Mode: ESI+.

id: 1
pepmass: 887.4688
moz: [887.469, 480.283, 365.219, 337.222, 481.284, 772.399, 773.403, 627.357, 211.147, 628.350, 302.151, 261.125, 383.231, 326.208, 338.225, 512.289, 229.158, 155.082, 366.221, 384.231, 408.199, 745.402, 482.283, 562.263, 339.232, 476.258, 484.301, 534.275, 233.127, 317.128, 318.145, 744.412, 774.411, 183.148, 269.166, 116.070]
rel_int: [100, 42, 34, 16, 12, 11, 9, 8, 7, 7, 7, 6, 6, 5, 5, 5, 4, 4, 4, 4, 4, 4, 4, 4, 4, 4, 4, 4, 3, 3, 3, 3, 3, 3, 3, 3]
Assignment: Likely formula C46H62N8O10 ([M+H]+, ion C46H63N8O10+). Observed at 3.6 min.
Peak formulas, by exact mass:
  116.070 C5H10NO2+
  211.147 C16H19+
  229.158 C16H21O+
  317.128 C20H17N2O2+
  339.232 C23H31O2+
  384.231 C27H30NO+
  512.289 C32H38N3O3+
  772.399 C41H54N7O8+
  887.469 C46H63N8O10+ (precursor)
Ranked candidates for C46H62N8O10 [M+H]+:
  CCC(C)C(NC(=O)C1CCCN1C(=O)CNC(=O)C1CCCN1C(=O)C(Cc1ccccc1)NC(=O)C1CCCN1C(=O)C(N)Cc1ccc(O)cc1)C(=O)N1CCCC1C(=O)O 30%
  CC(C)CC(NC(=O)C1CCCN1C(=O)CNC(=O)C1CCCN1C(=O)C(Cc1ccccc1)NC(=O)C1CCCN1C(=O)C(N)Cc1ccc(O)cc1)C(=O)N1CCCC1C(=O)O (in silico) 3%
  not listed 67%

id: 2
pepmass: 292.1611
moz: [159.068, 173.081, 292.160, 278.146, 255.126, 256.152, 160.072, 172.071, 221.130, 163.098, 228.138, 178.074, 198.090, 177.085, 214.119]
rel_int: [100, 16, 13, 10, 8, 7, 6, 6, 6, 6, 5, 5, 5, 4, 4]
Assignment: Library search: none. Candidate ion formulas, none certain: C10H22N5O5+ (60% of fragment height). By mass alone: 172.071 C6H10N3O3+. Observed at 8.3 min.

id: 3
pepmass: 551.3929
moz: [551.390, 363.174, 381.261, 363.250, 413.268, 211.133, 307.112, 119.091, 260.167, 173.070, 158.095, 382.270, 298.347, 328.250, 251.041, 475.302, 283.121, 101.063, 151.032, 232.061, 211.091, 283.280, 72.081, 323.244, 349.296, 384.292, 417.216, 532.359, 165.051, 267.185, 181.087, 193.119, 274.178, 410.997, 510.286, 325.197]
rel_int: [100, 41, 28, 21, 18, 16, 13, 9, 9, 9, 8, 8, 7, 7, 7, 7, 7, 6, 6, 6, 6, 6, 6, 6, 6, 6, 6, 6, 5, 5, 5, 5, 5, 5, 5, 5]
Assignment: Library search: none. No formula scored well. By mass alone: 158.095 C11H12N+, 72.081 C4H10N+. Observed at 9.9 min.

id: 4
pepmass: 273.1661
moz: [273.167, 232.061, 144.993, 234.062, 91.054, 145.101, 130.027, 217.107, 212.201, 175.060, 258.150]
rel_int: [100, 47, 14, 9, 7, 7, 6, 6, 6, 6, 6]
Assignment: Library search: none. No formula scored well. By mass alone: 145.101 C11H13+, 91.054 C7H7+. Observed at 12.5 min.

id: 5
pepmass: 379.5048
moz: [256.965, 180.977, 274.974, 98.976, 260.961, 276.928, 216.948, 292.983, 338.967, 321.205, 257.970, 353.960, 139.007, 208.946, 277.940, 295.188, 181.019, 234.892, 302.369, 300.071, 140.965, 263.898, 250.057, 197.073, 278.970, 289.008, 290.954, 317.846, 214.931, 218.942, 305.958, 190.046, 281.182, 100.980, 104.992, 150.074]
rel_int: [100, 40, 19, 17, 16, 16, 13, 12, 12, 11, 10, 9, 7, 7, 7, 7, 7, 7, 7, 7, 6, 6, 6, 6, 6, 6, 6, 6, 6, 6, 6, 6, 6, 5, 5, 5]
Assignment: Reads as inorganic or metal-containing ion. Observed at 13.7 min.

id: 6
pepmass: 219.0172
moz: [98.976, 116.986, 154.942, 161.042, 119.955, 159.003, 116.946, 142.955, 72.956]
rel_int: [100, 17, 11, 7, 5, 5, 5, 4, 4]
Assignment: Reads as inorganic or metal-containing ion. This scan alone may not settle the call. Observed at 15.7 min.

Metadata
Organism or sample type: Pseudomonas aeruginosa
MS platform: impact
Study design: Pseudomonas aeruginosa PAO1 was grown statically for 72 h in nine artificial sputum media formulations and LB to compare secondary metabolite production. Each medium had growth wells and cell-free control wells. A follow-up compared SCFM1 with SCFM1 plus porcine gastric mucin.
Medium: LB
Time: 72 h
Setting: static 24-well plate, 37 C
Strain: PAO1
Study: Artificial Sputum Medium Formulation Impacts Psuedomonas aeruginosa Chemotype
